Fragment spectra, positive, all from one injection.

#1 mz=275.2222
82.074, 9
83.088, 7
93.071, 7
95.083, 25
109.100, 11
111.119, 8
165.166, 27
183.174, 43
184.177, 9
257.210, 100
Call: A weak lead: MG 12:0, C15H30O4, [M+H]+. A better scan would help confirm this. (p = 0.64). Eluted at 5.6 min.
Peak assignments: 93.071 C7H9+ | 183.174 C12H23O+ loss of C3H8O3 | 257.210 C15H29O3+ loss of H2O

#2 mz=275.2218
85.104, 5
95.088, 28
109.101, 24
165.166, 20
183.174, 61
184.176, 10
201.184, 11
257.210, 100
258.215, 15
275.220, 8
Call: Lipid MG 12:0 (C15H30O4, [M+H]+); chains and positions are not fixed. A better scan would help confirm this. (p = 0.93). Eluted at 5.7 min.
Peak assignments: 109.101 C8H13+ | 183.174 C12H23O+ loss of C3H8O3 | 201.184 C12H25O2+ loss of C3H6O2 | 257.210 C15H29O3+ loss of H2O | 275.220 C15H31O4+ (precursor)

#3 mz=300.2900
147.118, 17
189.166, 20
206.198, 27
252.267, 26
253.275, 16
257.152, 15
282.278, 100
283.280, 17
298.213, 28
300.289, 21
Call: C18H38NO2+; most likely C18H37NO2 as [M+H]+. No structure assigned. (p = 0.87). Eluted at 5.7 min.
Peak assignments: 147.118 C11H15+ | 252.267 C17H34N+ loss of CH4O2 | 282.278 C18H36NO+ loss of H2O | 300.289 C18H38NO2+ (precursor)

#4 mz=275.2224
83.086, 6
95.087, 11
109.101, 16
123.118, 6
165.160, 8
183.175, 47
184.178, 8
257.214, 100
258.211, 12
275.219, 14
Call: Ion formula C15H31O4+; adduct and structure open. A better scan would help confirm this. Eluted at 5.7 min.

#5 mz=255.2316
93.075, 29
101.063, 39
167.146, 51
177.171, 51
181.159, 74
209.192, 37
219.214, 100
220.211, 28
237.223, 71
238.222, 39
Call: No confident match or formula. Eluted at 5.8 min.

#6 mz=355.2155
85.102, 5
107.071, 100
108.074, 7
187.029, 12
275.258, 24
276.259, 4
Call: Likely 2-(2-dodecoxyethoxy)ethyl hydrogen sulfate, CCCCCCCCCCCCOCCOCCOS(=O)(=O)O or a close isomer (C16H34O6S, [M+H]+). Class: Organic sulfuric acids and derivatives. (p = 0.74). Eluted at 5.8 min.
Peak assignments: 85.102 C6H13+ | 107.071 C4H11O3+ | 275.258 C16H35O3+ loss of SO3
Chance of each structure for C16H34O6S [M+H]+: 2-(2-dodecoxyethoxy)ethyl hydrogen sulfate, CCCCCCCCCCCCOCCOCCOS(=O)(=O)O 0.74 | not listed 0.26

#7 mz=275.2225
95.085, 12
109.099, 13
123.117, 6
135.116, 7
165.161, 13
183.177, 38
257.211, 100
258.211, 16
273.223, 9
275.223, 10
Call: Lipid MG 12:0 (C15H30O4, [M+H]+); chains and positions are not fixed. A better scan would help confirm this. (p = 0.93). Eluted at 5.8 min.
Peak assignments: 95.085 C7H11+ | 123.117 C9H15+ | 135.116 C10H15+ | 257.211 C15H29O3+ loss of H2O | 275.223 C15H31O4+ (precursor)

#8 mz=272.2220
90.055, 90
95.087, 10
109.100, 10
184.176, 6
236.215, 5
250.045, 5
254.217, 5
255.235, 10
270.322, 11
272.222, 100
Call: Tentatively N-Dodecanoyl-N-methylglycine, CCCCCCCCCCCC(=O)N(C)CC(=O)O or a related isomer (C15H29NO3, [M+H]+). Class: Carboxylic acids and derivatives. A better scan would help confirm this. (p = 0.52). Eluted at 5.8 min.
Peak assignments: 90.055 C3H8NO2+ | 109.100 C8H13+ | 272.222 C15H30NO3+ (precursor)
Chance of each structure for C15H29NO3 [M+H]+: N-Dodecanoyl-N-methylglycine, CCCCCCCCCCCC(=O)N(C)CC(=O)O 0.47 | not listed 0.53

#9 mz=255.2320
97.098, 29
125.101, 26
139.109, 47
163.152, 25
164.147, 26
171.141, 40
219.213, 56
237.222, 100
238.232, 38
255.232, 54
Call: Ion formula C16H31O2+; adduct and structure open. Some main peaks are unassigned, so the spectrum may be mixed. Eluted at 5.8 min.

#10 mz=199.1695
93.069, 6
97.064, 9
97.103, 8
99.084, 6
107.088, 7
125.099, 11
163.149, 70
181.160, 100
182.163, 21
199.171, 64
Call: Mass differences fit H2O to 181.160, 2 H2O to 163.149. Tentative formulas, best first: C12H23O2+ (score 0.93, explains 48%). If right, neutral C12H22O2, [M+H]+. Assuming C12H23O2+: peaks explained: 181.160 C12H21O+, 163.149 C12H19+, 97.064 C6H9O+, 93.069 C7H9+. Eluted at 5.8 min.

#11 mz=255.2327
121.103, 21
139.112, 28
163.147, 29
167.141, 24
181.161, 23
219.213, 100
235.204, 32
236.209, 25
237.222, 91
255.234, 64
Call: Mass differences fit H2O to 237.222, 2 H2O to 219.213. Eluted at 5.8 min.

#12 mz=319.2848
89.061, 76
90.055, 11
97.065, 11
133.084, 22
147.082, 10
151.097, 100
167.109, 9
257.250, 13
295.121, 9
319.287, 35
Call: C18H39O4+; most likely C18H38O4 as [M+H]+. No structure assigned. Class: Organooxygen compounds. A better scan would help confirm this. (p = 0.92). Eluted at 5.8 min.
Peak assignments: 97.065 C6H9O+ | 151.097 C6H15O4+ | 319.287 C18H39O4+ (precursor)
Chance of each structure for C18H38O4 [M+H]+: Triethylene Glycol Monododecyl Ether, CCCCCCCCCCCCOCCOCCOCCO 0.30 | not listed 0.70

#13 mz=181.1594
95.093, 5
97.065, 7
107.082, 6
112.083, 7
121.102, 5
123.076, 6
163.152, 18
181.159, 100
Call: Best ion formula, uncertain: C12H21O+. Eluted at 5.8 min.

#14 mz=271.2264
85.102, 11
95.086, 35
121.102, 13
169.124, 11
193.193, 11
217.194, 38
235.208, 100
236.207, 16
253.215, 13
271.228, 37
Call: C16H31O3+; most likely C16H30O3 as [M+H]+. No structure assigned. Eluted at 5.8 min.

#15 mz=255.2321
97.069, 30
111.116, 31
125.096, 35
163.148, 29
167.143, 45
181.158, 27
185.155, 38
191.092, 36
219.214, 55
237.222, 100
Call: Mass differences fit H2O to 237.222. By mass alone: 111.116 C8H15+. Eluted at 5.8 min.

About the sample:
Organism: Homo sapiens
MS platform: maXis
Preparation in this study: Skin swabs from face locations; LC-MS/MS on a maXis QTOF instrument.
Material: facial skin swab
Treatment: Colgate facial cleanser
Time: day 14, 88 hours after use
Study: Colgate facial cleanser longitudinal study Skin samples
